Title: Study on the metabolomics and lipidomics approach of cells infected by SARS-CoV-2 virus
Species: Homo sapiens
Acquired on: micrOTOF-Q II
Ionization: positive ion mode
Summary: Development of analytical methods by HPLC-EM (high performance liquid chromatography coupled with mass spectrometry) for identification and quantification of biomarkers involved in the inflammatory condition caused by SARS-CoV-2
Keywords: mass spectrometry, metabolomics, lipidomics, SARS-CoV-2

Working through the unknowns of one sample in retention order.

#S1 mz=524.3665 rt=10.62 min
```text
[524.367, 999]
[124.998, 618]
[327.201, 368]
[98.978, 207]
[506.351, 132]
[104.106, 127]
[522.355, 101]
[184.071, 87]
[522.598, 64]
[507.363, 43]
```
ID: Ion formula C26H55NO7P+; adduct and structure open. A better scan would help confirm this.

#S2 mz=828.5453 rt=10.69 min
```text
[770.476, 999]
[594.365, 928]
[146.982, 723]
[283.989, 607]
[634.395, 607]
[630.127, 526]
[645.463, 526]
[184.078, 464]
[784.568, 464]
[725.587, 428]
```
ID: Tentatively the lipid PC 38:6 (C46H80NO8P, [M+Na]+). Another ion of the same compound would help confirm this.
Peak formulas, by exact mass: 146.982 C4H4O4P+; 594.365 C34H54NNaO4P+; 770.476 C43H72NaO8P+•

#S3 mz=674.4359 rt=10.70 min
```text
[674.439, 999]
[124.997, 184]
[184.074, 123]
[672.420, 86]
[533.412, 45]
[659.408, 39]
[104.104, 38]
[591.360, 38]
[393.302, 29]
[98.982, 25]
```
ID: Best ion formula, uncertain: C35H65NO9P+.

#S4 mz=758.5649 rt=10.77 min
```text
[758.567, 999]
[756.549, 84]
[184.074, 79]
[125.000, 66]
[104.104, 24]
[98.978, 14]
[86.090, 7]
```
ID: Ion formula C42H81NO8P+; adduct and structure open. Likely class: Glycerophospholipids.
Peak formulas, by exact mass: 125.000 C2H6O4P+; 184.074 C12H10NO+; 758.567 precursor

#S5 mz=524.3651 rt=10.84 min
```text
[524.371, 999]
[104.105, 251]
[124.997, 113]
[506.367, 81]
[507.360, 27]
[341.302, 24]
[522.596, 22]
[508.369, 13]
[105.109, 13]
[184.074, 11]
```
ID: Ion formula C26H55NO7P+; adduct and structure open.

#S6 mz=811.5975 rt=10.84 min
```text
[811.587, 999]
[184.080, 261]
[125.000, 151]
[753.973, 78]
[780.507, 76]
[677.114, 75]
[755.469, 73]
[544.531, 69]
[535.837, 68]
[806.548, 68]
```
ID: Best ion formula, uncertain: C46H85NO8P+. The selected precursor is its M+1 isotope peak.

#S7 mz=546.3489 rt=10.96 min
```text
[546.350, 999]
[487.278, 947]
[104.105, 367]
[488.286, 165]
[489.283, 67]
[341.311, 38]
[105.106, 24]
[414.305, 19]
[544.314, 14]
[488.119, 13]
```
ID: Tentatively the lipid LPC 18:0 (C26H54NO7P, [M+Na]+).
Peak formulas, by exact mass: 487.278 C23H45NaO7P+ (C3H9N lost); 546.350 precursor

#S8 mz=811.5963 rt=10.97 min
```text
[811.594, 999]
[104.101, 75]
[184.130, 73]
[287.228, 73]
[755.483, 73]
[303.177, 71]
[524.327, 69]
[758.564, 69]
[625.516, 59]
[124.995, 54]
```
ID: Best ion formula, uncertain: C46H85NO8P+. The selected precursor is its M+1 isotope peak.

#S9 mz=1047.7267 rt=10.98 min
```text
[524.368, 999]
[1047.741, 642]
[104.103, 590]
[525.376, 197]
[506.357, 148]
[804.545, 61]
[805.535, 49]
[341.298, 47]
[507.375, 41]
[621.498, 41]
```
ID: Best ion formula, uncertain: C52H109N2O14P2+. Another ion of the same compound would help confirm this. Much of the strong signal is not assigned to this ion.

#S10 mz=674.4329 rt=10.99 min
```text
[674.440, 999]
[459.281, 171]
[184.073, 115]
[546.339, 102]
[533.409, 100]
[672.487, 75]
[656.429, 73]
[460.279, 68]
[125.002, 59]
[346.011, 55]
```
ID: Best ion formula, uncertain: C35H65NO9P+. A better scan would help confirm this.

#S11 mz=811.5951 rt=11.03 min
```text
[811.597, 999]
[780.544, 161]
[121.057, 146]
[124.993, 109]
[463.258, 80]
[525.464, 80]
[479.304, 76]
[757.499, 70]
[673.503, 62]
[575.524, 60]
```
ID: Best ion formula, uncertain: C46H85NO8P+. The selected precursor is its M+1 isotope peak.

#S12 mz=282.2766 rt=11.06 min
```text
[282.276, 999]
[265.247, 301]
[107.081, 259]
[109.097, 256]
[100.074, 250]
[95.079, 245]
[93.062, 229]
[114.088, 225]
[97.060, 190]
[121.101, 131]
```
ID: Best ion formula, uncertain: C18H36NO+.

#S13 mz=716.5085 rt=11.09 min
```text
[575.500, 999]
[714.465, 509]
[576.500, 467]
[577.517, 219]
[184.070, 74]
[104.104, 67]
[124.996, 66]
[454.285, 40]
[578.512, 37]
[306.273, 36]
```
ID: Best ion formula, uncertain: C35H74NO13+. The call may need more than this one scan.

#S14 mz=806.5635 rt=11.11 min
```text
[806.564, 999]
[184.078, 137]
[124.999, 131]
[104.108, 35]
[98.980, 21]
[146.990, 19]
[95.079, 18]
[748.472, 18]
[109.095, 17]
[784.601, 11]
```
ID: Ion formula C46H81NO8P+; adduct and structure open. A better scan would help confirm this.

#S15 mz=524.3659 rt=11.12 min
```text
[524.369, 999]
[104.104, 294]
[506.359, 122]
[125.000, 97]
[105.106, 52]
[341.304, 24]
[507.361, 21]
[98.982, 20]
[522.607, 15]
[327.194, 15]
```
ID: Ion formula C26H55NO7P+; adduct and structure open.

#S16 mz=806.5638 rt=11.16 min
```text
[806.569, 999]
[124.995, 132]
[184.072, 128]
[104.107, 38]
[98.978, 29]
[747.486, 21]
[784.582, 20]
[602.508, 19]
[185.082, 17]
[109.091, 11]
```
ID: Ion formula C46H81NO8P+; adduct and structure open.

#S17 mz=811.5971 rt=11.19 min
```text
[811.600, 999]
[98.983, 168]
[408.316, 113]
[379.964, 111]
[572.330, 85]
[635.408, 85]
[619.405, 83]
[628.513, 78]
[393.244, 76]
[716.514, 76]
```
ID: Best ion formula, uncertain: C46H85NO8P+. The selected precursor is its M+1 isotope peak.

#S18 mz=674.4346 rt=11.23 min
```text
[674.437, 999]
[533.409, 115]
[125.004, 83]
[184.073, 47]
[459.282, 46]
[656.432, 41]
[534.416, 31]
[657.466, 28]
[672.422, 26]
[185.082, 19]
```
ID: Best ion formula, uncertain: C35H65NO9P+.

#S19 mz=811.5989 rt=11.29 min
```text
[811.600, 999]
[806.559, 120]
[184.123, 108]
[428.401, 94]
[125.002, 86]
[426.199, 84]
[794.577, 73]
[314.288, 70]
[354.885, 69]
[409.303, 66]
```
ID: Best ion formula, uncertain: C46H85NO8P+. The selected precursor is its M+1 isotope peak.

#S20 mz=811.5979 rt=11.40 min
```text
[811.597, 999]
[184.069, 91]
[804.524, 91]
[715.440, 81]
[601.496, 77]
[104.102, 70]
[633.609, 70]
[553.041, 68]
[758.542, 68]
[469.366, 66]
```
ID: Best ion formula, uncertain: C46H85NO8P+. The selected precursor is its M+1 isotope peak.

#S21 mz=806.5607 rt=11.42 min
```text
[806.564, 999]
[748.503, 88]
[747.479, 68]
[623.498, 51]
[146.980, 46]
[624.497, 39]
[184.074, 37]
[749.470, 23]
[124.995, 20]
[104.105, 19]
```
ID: Likely the lipid PC 38:6 (C46H80NO8P, [M+H]+).

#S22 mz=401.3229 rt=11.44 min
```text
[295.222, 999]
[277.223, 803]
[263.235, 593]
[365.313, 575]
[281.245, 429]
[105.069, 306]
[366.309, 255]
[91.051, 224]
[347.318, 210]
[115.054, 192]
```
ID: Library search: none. No formula scored well. Small ions: 115.054 C9H7+, 105.069 C8H9+.

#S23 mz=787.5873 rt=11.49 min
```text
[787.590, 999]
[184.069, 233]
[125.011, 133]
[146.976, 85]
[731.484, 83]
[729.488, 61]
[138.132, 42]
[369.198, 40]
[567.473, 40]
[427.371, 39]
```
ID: Best ion formula, uncertain: C43H84N2O8P+.

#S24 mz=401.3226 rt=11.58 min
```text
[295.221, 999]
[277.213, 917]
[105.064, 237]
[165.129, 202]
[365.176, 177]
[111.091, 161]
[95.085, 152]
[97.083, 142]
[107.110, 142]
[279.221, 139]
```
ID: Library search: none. No formula scored well. Small ions: 111.091 C6H11N2+, 105.064 C3H9N2O2+, 95.085 C7H11+.

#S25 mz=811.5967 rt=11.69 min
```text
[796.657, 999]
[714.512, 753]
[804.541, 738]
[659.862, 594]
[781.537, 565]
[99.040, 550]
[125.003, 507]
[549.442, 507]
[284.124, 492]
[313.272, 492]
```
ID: Best ion formula, uncertain: C46H85NO8P+. The selected precursor is its M+1 isotope peak.

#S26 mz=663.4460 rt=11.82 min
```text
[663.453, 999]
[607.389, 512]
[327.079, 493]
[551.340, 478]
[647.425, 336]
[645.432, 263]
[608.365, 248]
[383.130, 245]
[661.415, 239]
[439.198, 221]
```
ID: Best ion formula, uncertain: C42H64O4P+. The call may need more than this one scan. Much of the strong signal is not assigned to this ion.

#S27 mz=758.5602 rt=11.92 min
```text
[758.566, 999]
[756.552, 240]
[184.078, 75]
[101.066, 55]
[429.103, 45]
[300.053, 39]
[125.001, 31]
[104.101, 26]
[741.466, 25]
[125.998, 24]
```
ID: Best ion formula, uncertain: C42H81NO8P+.

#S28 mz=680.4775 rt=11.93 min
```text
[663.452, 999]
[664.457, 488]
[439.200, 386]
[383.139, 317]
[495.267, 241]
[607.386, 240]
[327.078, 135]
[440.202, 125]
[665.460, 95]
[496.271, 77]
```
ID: Likely Tris(2,4-di-tert-butylphenyl)phosphate, CC(C)(C)c1ccc(OP(=O)(Oc2ccc(C(C)(C)C)cc2C(C)(C)C)Oc2ccc(C(C)(C)C)cc2C(C)(C)C)c(C(C)(C)C)c1 (C42H63O4P, [M+NH4]+).
Chance of each structure for C42H63O4P [M+NH4]+: Tris(2,4-di-tert-butylphenyl)phosphate, CC(C)(C)c1ccc(OP(=O)(Oc2ccc(C(C)(C)C)cc2C(C)(C)C)Oc2ccc(C(C)(C)C)cc2C(C)(C)C)c(C(C)(C)C)c1, p=0.82; none of these, p=0.18
Peak formulas, by exact mass: 383.139 C22H24O4P+; 439.200 C26H32O4P+; 607.386 C38H56O4P+ (C4H11N lost); 663.452 C42H64O4P+ (NH3 lost)

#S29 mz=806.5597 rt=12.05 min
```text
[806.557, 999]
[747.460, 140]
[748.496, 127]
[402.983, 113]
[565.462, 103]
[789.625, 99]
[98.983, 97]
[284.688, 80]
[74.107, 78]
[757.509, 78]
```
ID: Best ion formula, uncertain: C44H82NNaO8P+.

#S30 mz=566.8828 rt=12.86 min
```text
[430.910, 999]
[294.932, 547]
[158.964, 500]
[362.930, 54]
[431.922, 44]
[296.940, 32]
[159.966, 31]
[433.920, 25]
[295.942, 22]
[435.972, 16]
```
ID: Likely inorganic or metal-containing ion.
